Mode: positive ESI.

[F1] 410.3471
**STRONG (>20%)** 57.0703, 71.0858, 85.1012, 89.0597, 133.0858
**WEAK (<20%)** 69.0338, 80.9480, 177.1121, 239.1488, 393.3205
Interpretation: [M+NH4]+ of C21H44O6; a weak lead is 2-[2-[2-[2-(2-undecoxyethoxy)ethoxy]ethoxy]ethoxy]ethanol, CCCCCCCCCCCOCCOCCOCCOCCOCCO or something close to it. Estimated probability 0.56. RT = 6.8 min.
Possible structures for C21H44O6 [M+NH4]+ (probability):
2-[2-[2-[2-(2-undecoxyethoxy)ethoxy]ethoxy]ethoxy]ethanol, CCCCCCCCCCCOCCOCCOCCOCCOCCO (0.56)
CC(C)CCCCCCCCOCCOCCOCCOCCOCCO (0.06)
CCCCCCCC(C)CCOCCOCCOCCOCCOCCO (0.05)
CCC(C)CCCCCCCOCCOCCOCCOCCOCCO (0.05)
something else (0.28)
Peak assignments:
57.0703 C4H9+
69.0338 C4H5O+
71.0858 C5H11+
85.1012 C6H13+
239.1488 C10H23O6+ (loss of C11H25N)
393.3205 C21H45O6+ (loss of NH3)

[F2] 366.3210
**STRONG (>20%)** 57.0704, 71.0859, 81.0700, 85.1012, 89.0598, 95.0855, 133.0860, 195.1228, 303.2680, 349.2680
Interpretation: By mass alone: 133.0860 C6H13O3+, 95.0855 C7H11+, 89.0598 C4H9O2+, 85.1012 C6H13+, 81.0700 C6H9+, 71.0859 C5H11+, 57.0704 C4H9+. Commonly read as 133.0860 (polyethylene glycol unit), 89.0598 (polyethylene glycol unit), though other structures fit. Formula: undetermined. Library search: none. RT = 6.8 min

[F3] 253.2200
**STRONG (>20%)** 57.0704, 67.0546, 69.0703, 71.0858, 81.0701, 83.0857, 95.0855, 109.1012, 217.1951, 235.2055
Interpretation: Formula: undetermined. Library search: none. RT = 6.8 min

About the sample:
Organism: Mus musculus
Mass spectrometer: Q Exactive
Study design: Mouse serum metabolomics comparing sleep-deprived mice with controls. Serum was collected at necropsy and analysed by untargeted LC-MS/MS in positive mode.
Strain: C57BL/6N
Extract: methanol-water (4:1)
Material: serum
Method: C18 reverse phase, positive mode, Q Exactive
Treatment: sleep deprivation
Study: ONR Primary - plasma
